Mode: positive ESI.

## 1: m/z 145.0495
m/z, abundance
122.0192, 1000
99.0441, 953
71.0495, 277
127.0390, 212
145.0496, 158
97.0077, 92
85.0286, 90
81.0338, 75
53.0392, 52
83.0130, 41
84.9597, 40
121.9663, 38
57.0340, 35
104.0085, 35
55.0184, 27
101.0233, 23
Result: The ion is C6H9O4+. Retention 0.1 min.
Peaks:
  m/z 53.0392 C4H5+
  m/z 71.0495 C4H7O+
  m/z 81.0338 C5H5O+
  m/z 83.0130 C4H3O2+
  m/z 85.0286 C4H5O2+
  m/z 99.0441 C5H7O2+
  m/z 127.0390 C6H7O3+
  m/z 145.0496 C6H9O4+ (precursor)

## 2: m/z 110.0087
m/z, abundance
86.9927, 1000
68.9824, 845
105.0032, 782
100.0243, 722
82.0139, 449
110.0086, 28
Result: Likely magnesium adduct ion: MgC3H4NO2+. Retention 0.2 min.

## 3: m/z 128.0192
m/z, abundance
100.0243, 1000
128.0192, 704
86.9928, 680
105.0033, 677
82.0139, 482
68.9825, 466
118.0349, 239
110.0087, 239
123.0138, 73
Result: Likely magnesium adduct ion: MgC3H6NO3+. Retention 0.2 min.

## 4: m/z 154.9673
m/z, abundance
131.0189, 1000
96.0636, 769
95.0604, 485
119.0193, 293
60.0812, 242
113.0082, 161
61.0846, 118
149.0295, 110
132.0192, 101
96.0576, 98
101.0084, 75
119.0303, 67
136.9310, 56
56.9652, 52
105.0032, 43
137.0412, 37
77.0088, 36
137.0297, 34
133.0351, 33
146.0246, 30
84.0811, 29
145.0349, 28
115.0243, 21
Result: No annotation. Retention 0.2 min.

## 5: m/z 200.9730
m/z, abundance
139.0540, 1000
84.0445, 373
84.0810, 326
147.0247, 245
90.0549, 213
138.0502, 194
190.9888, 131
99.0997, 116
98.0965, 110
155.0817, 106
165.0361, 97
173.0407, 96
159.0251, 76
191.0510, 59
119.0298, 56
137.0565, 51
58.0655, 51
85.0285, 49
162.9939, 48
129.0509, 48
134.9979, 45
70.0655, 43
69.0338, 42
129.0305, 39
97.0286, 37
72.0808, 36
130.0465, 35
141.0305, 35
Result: Likely calcium adduct ion: CaC8H3NO3+. A better scan would help confirm this. Retention 0.3 min.

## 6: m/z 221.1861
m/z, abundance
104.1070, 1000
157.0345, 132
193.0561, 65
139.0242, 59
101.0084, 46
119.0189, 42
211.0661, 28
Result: Ion formula probably C10H25N2O3+. This ion alone may not settle the call. Retention 0.3 min.
Peaks:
  m/z 104.1070 C5H14NO+

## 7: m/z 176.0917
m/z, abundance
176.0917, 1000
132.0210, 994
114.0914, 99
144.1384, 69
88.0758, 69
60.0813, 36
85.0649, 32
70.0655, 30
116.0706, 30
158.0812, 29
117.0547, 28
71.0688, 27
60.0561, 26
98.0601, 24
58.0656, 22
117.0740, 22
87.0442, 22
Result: The ion is C7H14NO4+. Retention 0.3 min.

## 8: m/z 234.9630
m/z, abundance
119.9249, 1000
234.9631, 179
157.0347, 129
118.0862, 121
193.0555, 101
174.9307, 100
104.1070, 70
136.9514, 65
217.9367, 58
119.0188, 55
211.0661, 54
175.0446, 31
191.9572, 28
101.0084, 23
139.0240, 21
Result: Unknown. Retention 0.3 min.

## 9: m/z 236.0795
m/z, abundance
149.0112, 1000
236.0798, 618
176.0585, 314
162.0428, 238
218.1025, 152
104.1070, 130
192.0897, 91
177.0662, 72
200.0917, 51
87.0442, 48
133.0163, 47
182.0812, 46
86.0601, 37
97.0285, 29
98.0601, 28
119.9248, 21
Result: Tentatively Hercynine, C[N+](C)(C)C(Cc1cnc[nH]1)C(=O)[O-] (C9H15N3O2, [M+K]+). This ion alone may not settle the call. Retention 0.3 min.
Peaks:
  m/z 87.0442 C4H7O2+
  m/z 104.1070 C5H14NO+
  m/z 133.0163 C5H6KN2+
  m/z 149.0112 C5H6KN2O+
  m/z 162.0428 C6H9KN3+
  m/z 176.0585 C7H11KN3+
  m/z 192.0897 C8H15KN3+
  m/z 236.0798 C9H15KN3O2+ (precursor)

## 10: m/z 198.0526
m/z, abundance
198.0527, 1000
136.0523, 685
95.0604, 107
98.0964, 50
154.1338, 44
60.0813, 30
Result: Tentatively C2:0 N-Acyl 5-aminovaleric acid, CC(=O)NCCCCC(=O)O (C7H13NO3, [M+K]+). This ion alone may not settle the call. Retention 0.3 min.
Peaks:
  m/z 60.0813 C3H10N+
  m/z 98.0964 C6H12N+
  m/z 136.0523 C6H11KN+
  m/z 198.0527 C7H13KNO3+ (precursor)

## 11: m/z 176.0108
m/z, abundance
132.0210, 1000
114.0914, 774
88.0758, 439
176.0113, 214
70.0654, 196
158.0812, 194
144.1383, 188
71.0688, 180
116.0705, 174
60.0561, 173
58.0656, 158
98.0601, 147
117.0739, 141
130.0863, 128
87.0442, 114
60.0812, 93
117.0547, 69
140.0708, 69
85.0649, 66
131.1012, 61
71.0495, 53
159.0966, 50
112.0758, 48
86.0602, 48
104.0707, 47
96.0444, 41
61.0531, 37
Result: The ion is C7H7KNO2+. This ion alone may not settle the call. Retention 0.3 min.

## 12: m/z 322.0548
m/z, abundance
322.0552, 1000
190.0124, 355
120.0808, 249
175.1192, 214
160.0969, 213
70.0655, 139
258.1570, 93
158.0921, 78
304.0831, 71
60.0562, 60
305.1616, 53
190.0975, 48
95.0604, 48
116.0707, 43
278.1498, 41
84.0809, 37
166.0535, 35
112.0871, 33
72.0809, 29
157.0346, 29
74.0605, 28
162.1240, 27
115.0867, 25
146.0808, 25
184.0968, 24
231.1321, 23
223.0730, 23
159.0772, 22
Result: Precursor loses C5H8O4 to 190.0124. Small ions: 158.0921 C6H12N3O2+, 120.0808 C8H10N+, 116.0707 C5H10NO2+, 115.0867 C5H11N2O+, 112.0871 C5H10N3+, 95.0604 C5H7N2+, 84.0809 C5H10N+, 74.0605 C3H8NO+, 72.0809 C4H10N+, 70.0655 C4H8N+. Retention 0.3 min.

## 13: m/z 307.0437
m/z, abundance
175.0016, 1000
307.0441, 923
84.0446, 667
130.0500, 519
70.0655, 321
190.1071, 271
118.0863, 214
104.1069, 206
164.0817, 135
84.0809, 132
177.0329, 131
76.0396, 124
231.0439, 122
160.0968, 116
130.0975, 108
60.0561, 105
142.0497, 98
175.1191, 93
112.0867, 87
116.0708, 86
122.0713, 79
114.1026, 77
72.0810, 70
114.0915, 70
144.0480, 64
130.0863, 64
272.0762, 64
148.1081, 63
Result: Precursor loses C5H8O4 to 175.0016. Small ions: 142.0497 C6H8NO3+, 130.0863 C6H12NO2+, 130.0500 C5H8NO3+, 122.0713 C6H8N3+, 116.0708 C5H10NO2+, 112.0867 C5H10N3+, 104.1069 C5H14NO+, 84.0809 C5H10N+, 84.0446 C4H6NO+, 76.0396 C2H6NO2+, 72.0810 C4H10N+, 70.0655 C4H8N+. Formula candidates: C8H12N4O7P+, score 0.25. Retention 0.3 min.

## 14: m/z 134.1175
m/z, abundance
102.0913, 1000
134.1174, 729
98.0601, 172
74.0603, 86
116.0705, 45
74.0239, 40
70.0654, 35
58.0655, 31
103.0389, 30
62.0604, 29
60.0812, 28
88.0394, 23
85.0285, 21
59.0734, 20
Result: Ion formula probably C6H16NO2+. Retention 0.4 min.
Peaks:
  m/z 74.0603 C3H8NO+
  m/z 102.0913 C5H12NO+
  m/z 134.1174 C6H16NO2+ (precursor)

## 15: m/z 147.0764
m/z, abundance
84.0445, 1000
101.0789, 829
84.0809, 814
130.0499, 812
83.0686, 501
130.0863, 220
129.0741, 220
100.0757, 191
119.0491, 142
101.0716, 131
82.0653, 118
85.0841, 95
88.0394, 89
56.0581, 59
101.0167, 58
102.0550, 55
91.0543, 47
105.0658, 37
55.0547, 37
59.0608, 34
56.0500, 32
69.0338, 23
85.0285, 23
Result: Precursor loses NH3 to 130.0499, CH2O2 to 101.0716. Small ions: 130.0499 C5H8NO3+, 102.0550 C4H8NO2+, 100.0757 C5H10NO+, 88.0394 C3H6NO2+, 84.0809 C5H10N+, 84.0445 C4H6NO+, 82.0653 C5H8N+. Retention 0.4 min.

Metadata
Source given for the study: environmental samples
Acquired on: Q Exactive
Study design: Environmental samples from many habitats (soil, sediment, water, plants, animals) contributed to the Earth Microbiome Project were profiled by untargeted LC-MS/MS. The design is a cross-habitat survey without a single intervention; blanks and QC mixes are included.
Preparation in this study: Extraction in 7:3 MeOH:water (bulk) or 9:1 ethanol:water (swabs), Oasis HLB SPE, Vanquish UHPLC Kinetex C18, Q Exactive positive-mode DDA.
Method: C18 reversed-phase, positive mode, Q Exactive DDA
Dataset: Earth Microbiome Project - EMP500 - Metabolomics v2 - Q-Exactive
